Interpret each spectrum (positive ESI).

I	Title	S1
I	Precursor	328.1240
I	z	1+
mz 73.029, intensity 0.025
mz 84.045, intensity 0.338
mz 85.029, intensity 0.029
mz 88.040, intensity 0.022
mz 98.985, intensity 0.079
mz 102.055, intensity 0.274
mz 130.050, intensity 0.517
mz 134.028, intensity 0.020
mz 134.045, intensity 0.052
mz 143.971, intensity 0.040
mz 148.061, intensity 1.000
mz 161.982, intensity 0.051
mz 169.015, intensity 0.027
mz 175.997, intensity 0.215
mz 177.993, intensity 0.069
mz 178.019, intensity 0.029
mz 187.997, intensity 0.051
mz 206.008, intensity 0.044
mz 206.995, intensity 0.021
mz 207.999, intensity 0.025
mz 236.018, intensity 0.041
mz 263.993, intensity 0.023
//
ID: Neutral losses: C6H12O6 to 148.061. By mass alone: 130.050 C5H8NO3+, 102.055 C4H8NO2+, 84.045 C4H6NO+. Retention 4 s.

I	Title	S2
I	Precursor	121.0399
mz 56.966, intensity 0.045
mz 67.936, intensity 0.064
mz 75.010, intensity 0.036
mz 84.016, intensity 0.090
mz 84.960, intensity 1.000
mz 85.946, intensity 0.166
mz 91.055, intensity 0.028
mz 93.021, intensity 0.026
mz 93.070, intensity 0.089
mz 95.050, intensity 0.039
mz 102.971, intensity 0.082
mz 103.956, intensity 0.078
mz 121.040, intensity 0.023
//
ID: Best ion formula, uncertain: C6H5N2O+. Another ion of the same compound would help confirm this. Some main peaks are unassigned, so the spectrum may be mixed. Retention 51 s.

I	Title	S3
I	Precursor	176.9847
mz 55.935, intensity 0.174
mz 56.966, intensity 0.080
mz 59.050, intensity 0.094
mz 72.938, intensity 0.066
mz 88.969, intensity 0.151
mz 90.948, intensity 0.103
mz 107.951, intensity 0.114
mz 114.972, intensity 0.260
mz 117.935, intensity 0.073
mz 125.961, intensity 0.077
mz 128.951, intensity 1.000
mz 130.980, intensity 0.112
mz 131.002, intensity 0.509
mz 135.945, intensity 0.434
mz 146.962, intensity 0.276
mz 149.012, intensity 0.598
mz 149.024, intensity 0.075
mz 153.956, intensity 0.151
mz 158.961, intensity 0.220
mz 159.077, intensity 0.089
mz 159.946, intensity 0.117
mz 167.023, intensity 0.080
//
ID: Likely inorganic or metal-containing ion. Retention 136 s.

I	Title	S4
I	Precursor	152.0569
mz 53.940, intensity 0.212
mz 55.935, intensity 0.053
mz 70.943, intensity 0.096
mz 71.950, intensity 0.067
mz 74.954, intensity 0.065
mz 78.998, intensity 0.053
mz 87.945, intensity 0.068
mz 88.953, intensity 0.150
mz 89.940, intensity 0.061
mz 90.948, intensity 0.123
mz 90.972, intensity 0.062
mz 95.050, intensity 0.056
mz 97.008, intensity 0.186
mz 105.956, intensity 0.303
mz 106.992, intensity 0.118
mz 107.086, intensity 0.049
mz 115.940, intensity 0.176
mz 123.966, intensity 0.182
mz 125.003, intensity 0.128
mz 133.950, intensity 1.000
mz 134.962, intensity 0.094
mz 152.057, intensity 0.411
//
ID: Best ion formula, uncertain: C5H6N5O+. This spectrum alone may not be enough to confirm it. Some main peaks are unassigned, so the spectrum may be mixed. Retention 137 s.

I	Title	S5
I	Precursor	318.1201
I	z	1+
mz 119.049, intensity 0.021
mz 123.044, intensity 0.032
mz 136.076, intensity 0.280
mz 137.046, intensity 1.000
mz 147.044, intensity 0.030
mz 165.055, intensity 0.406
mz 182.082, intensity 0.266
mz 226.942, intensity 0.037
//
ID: Unknown. Retention 200 s.

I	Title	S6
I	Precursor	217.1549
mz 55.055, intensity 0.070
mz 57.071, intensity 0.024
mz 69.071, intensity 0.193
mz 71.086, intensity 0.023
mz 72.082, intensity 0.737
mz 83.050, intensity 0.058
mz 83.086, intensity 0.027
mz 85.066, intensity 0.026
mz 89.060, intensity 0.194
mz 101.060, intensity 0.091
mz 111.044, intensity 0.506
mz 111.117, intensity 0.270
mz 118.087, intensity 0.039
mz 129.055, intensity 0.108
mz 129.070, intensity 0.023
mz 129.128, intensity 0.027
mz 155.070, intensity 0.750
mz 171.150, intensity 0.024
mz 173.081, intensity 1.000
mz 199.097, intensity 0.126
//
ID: Ion C10H21N2O3+, likely [M+H]+ of C10H20N2O3; structure open. Class: Carboxylic acids and derivatives. Retention 271 s.
Peak formulas, by exact mass: m/z 129.055 C6H9O3+ (C4H12N2 lost) | m/z 111.117 C8H15+ | m/z 111.044 C6H7O2+ | m/z 101.060 C5H9O2+ | m/z 89.060 C4H9O2+ | m/z 83.050 C5H7O+ | m/z 72.082 C4H10N+ | m/z 69.071 C5H9+ | m/z 55.055 C4H7+

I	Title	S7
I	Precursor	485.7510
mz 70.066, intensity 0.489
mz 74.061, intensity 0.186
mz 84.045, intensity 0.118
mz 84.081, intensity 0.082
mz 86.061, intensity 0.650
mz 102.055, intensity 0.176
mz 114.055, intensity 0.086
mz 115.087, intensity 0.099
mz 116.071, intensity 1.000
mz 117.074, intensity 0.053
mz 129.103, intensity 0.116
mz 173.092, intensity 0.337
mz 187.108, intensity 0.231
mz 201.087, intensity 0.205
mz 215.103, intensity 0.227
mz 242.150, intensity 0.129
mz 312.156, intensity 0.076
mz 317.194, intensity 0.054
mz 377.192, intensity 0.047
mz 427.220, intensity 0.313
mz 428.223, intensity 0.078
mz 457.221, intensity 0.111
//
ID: By mass alone: 173.092 C7H13N2O3+, 116.071 C5H10NO2+, 115.087 C5H11N2O+, 114.055 C5H8NO2+, 102.055 C4H8NO2+, 86.061 C4H8NO+, 84.081 C5H10N+, 84.045 C4H6NO+, 74.061 C3H8NO+, 70.066 C4H8N+. Retention 421 s.

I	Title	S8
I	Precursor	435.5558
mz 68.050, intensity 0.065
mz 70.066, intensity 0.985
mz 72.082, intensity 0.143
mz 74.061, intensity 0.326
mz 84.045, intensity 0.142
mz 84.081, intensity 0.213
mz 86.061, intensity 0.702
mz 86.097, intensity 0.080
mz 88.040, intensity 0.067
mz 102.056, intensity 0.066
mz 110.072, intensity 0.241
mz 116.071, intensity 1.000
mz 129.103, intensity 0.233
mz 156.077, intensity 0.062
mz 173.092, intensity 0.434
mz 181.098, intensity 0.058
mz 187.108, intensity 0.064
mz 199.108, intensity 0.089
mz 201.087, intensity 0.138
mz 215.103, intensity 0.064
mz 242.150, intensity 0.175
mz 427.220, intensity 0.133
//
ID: By mass alone: 173.092 C7H13N2O3+, 156.077 C6H10N3O2+, 129.103 C6H13N2O+, 116.071 C5H10NO2+, 110.072 C5H8N3+, 102.056 C4H8NO2+, 88.040 C3H6NO2+, 86.097 C5H12N+, 86.061 C4H8NO+, 84.081 C5H10N+, 84.045 C4H6NO+, 74.061 C3H8NO+, 72.082 C4H10N+, 70.066 C4H8N+, 68.050 C4H6N+. Retention 423 s.

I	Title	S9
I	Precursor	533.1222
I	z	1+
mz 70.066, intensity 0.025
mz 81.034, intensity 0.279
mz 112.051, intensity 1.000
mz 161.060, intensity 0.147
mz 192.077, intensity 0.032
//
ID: Best ion formula, uncertain: C18H26N6O9PS+. Retention 426 s.
Peak formulas, by exact mass: m/z 112.051 C4H6N3O+ | m/z 81.034 C5H5O+
Possible structures for C18H25N6O9PS [M+H]+ (probability): 43% Nc1ccn(C2CC(O)C(COP(O)(=S)OC3CC(n4ccc(N)nc4=O)OC3CO)O2)c(=O)n1 | 57% something else

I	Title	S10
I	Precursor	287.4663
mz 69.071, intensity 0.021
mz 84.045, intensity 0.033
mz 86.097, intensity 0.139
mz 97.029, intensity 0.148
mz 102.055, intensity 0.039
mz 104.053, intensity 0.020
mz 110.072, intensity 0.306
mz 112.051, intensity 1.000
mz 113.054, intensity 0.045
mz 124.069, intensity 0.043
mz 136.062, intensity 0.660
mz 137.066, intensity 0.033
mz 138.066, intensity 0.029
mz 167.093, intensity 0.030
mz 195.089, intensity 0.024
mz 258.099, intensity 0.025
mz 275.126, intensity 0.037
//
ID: By mass alone: 86.097 C5H12N+. Retention 430 s.

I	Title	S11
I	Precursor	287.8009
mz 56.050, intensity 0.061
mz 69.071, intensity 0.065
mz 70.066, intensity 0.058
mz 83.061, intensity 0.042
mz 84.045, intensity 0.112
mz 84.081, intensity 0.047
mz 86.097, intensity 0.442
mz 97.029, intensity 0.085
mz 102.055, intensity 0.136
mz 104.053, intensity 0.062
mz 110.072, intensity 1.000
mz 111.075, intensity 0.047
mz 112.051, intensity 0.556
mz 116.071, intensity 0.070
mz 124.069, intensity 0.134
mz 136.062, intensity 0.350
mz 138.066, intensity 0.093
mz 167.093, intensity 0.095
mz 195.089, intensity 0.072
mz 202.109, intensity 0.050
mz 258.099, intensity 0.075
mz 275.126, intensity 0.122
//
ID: By mass alone: 86.097 C5H12N+, 84.045 C4H6NO+, 70.066 C4H8N+, 69.071 C5H9+, 56.050 C3H6N+. Retention 431 s.

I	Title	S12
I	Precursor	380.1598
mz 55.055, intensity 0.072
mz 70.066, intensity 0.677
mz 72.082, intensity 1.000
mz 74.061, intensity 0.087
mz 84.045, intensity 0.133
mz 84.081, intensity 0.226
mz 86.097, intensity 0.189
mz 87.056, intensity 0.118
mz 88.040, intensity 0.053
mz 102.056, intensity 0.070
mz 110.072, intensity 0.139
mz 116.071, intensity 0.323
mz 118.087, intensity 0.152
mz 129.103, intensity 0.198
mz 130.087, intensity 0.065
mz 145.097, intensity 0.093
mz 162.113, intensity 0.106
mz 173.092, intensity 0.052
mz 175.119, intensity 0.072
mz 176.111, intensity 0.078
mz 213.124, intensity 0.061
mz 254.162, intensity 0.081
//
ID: By mass alone: 173.092 C7H13N2O3+, 162.113 C7H16NO3+, 145.097 C6H13N2O2+, 130.087 C6H12NO2+, 129.103 C6H13N2O+, 118.087 C5H12NO2+, 116.071 C5H10NO2+, 110.072 C5H8N3+, 102.056 C4H8NO2+, 88.040 C3H6NO2+, 87.056 C3H7N2O+, 86.097 C5H12N+, 84.081 C5H10N+, 84.045 C4H6NO+, 74.061 C3H8NO+, 72.082 C4H10N+, 70.066 C4H8N+, 55.055 C4H7+. Retention 432 s.

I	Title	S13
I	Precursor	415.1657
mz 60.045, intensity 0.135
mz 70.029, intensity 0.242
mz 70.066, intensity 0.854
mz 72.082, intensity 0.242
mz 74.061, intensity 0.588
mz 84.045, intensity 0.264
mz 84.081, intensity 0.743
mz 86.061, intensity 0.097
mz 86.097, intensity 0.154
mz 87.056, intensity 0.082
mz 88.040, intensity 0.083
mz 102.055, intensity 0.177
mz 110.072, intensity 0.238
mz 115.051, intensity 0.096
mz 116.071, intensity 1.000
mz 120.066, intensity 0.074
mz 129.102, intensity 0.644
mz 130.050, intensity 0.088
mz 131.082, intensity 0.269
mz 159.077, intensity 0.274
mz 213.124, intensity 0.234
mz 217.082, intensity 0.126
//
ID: By mass alone: 159.077 C6H11N2O3+, 131.082 C5H11N2O2+, 130.050 C5H8NO3+, 120.066 C4H10NO3+, 116.071 C5H10NO2+, 115.051 C4H7N2O2+, 110.072 C5H8N3+, 102.055 C4H8NO2+, 88.040 C3H6NO2+, 87.056 C3H7N2O+, 86.097 C5H12N+, 86.061 C4H8NO+, 84.081 C5H10N+, 84.045 C4H6NO+, 74.061 C3H8NO+, 72.082 C4H10N+, 70.066 C4H8N+, 70.029 C3H4NO+, 60.045 C2H6NO+. Ranked ion formulas (unconfirmed): C25H23N2O4+, score 0.47. Retention 432 s.

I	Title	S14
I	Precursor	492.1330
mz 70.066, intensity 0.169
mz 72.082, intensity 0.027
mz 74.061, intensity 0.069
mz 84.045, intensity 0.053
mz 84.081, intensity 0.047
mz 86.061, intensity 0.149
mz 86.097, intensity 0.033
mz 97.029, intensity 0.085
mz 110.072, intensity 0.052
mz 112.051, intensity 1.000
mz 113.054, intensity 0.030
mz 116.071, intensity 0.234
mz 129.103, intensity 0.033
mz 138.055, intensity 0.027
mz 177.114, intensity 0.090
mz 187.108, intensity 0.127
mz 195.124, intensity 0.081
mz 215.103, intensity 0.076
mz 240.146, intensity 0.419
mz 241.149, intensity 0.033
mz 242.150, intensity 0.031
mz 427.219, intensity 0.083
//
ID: By mass alone: 116.071 C5H10NO2+, 112.051 C4H6N3O+, 110.072 C5H8N3+, 97.029 C5H5O2+, 86.061 C4H8NO+, 84.045 C4H6NO+, 74.061 C3H8NO+, 70.066 C4H8N+. Retention 440 s.

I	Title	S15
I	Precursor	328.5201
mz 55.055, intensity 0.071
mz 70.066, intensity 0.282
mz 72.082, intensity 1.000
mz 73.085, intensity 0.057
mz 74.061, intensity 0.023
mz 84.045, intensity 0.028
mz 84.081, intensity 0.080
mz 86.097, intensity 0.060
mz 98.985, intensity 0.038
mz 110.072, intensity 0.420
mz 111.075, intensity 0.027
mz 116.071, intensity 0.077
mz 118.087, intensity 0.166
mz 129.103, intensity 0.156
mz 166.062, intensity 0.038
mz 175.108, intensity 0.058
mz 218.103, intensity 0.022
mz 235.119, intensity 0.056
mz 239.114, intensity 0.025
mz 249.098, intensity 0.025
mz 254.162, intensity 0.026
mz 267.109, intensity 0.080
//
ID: By mass alone: 118.087 C5H12NO2+, 116.071 C5H10NO2+, 110.072 C5H8N3+, 86.097 C5H12N+, 84.081 C5H10N+, 72.082 C4H10N+, 70.066 C4H8N+, 55.055 C4H7+. Retention 441 s.

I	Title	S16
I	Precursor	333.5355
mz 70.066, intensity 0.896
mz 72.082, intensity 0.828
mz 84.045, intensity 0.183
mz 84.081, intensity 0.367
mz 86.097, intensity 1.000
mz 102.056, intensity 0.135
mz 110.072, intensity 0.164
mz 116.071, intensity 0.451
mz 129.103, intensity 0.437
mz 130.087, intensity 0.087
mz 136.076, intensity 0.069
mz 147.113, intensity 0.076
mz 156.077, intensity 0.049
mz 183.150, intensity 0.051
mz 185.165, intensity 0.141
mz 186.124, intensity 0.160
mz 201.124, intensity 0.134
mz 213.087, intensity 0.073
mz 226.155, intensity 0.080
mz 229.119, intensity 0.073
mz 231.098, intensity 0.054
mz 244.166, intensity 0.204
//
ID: By mass alone: 130.087 C6H12NO2+, 129.103 C6H13N2O+, 116.071 C5H10NO2+, 110.072 C5H8N3+, 102.056 C4H8NO2+, 86.097 C5H12N+, 84.081 C5H10N+, 84.045 C4H6NO+, 72.082 C4H10N+, 70.066 C4H8N+. Retention 443 s.

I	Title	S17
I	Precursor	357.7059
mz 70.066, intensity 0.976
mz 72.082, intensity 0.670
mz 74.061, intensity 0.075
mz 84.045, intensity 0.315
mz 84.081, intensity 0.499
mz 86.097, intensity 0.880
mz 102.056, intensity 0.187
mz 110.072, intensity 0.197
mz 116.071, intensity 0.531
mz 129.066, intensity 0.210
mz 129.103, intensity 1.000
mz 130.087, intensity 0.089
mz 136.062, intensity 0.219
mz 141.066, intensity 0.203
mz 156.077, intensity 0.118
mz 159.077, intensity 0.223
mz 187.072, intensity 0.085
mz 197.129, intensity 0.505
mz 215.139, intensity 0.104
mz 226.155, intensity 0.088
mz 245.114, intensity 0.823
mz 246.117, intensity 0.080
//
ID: By mass alone: 156.077 C6H10N3O2+, 141.066 C6H9N2O2+, 130.087 C6H12NO2+, 129.103 C6H13N2O+, 129.066 C5H9N2O2+, 116.071 C5H10NO2+, 110.072 C5H8N3+, 102.056 C4H8NO2+, 86.097 C5H12N+, 84.081 C5H10N+, 84.045 C4H6NO+, 74.061 C3H8NO+, 72.082 C4H10N+, 70.066 C4H8N+. Retention 451 s.

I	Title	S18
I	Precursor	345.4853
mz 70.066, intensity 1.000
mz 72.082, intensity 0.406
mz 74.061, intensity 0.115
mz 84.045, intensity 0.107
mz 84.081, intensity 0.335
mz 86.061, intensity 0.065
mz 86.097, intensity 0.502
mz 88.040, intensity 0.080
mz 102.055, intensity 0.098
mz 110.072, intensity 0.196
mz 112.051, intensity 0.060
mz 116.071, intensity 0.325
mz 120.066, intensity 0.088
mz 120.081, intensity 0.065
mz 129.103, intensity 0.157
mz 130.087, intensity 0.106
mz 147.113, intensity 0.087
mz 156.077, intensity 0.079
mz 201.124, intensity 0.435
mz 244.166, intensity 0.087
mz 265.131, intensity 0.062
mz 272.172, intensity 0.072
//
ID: By mass alone: 130.087 C6H12NO2+, 129.103 C6H13N2O+, 120.081 C8H10N+, 120.066 C4H10NO3+, 116.071 C5H10NO2+, 112.051 C4H6N3O+, 110.072 C5H8N3+, 102.055 C4H8NO2+, 88.040 C3H6NO2+, 86.097 C5H12N+, 86.061 C4H8NO+, 84.081 C5H10N+, 84.045 C4H6NO+, 74.061 C3H8NO+, 72.082 C4H10N+, 70.066 C4H8N+. Retention 454 s.

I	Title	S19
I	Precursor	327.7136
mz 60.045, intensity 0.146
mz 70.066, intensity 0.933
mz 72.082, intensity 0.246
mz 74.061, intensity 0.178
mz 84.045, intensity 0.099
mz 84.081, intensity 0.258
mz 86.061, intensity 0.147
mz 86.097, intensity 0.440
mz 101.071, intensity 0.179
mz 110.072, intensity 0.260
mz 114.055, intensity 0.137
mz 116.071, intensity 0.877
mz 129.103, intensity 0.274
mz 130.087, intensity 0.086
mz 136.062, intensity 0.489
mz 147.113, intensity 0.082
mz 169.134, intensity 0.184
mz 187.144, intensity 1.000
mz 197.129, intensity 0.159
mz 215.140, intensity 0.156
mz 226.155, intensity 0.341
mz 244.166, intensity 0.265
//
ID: By mass alone: 116.071 C5H10NO2+, 114.055 C5H8NO2+, 110.072 C5H8N3+, 101.071 C4H9N2O+, 86.097 C5H12N+, 86.061 C4H8NO+, 84.081 C5H10N+, 84.045 C4H6NO+, 74.061 C3H8NO+, 72.082 C4H10N+, 70.066 C4H8N+, 60.045 C2H6NO+. Retention 454 s.

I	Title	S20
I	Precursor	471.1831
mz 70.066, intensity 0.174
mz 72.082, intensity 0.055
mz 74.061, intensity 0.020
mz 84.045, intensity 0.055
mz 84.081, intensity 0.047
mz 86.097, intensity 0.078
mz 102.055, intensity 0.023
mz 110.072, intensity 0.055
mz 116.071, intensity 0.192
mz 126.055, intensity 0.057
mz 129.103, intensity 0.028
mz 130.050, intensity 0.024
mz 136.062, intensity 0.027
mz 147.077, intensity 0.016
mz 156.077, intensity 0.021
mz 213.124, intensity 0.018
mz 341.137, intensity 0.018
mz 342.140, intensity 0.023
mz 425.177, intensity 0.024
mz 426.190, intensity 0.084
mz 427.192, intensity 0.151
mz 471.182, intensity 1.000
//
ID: Ranked ion formulas (unconfirmed): C17H31N2O13+, score 0.78. If right, neutral C17H30N2O13, [M+H]+. If C17H31N2O13+: fragments: 427.192 C16H31N2O11+, 425.177 C16H29N2O11+, 342.140 C12H24NO10+, 341.137 C15H21N2O7+, 213.124 C10H17N2O3+, 147.077 C5H11N2O3+, 130.050 C5H8NO3+, 129.103 C6H13N2O+, 126.055 C6H8NO2+, 116.071 C5H10NO2+, 102.055 C4H8NO2+, 86.097 C5H12N+, 84.081 C5H10N+, 84.045 C4H6NO+, 74.061 C3H8NO+, 72.082 C4H10N+, 70.066 C4H8N+. Retention 457 s.

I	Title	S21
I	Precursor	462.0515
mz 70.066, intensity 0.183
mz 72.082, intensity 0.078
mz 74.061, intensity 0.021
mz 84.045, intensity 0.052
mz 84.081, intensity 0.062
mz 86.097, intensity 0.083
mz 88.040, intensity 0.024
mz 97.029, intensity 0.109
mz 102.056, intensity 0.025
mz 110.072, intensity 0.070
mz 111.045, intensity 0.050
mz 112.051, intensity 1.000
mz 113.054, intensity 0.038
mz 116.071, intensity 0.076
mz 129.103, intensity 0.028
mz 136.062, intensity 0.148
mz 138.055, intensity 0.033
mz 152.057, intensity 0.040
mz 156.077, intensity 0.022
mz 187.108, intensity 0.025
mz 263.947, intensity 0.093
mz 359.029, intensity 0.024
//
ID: By mass alone: 116.071 C5H10NO2+, 112.051 C4H6N3O+, 111.045 C6H7O2+, 110.072 C5H8N3+, 97.029 C5H5O2+, 86.097 C5H12N+, 84.081 C5H10N+, 84.045 C4H6NO+, 72.082 C4H10N+, 70.066 C4H8N+. Ranked ion formulas (unconfirmed): C10H17N5O14P+, score 0.11. Retention 460 s.

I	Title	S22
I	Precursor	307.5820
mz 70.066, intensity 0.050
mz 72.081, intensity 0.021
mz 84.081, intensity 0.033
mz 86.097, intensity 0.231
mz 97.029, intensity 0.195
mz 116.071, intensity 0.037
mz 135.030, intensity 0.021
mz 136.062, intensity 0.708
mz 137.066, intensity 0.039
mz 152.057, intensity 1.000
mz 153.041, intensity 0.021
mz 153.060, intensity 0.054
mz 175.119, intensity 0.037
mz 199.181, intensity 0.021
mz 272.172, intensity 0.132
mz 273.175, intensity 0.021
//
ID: By mass alone: 97.029 C5H5O2+, 86.097 C5H12N+, 70.066 C4H8N+. Retention 461 s.

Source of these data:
Sample origin: Mus musculus
Mass spectrometer: Q-Exactive
Study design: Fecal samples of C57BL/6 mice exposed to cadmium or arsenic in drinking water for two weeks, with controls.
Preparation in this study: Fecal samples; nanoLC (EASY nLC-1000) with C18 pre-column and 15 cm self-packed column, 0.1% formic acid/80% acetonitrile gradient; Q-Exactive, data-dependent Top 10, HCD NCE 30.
Time: 2 weeks exposure
Material: feces
Method: nanoLC Q-Exactive positive DDA
Medium: drinking water
Strain: C57BL/6
Title: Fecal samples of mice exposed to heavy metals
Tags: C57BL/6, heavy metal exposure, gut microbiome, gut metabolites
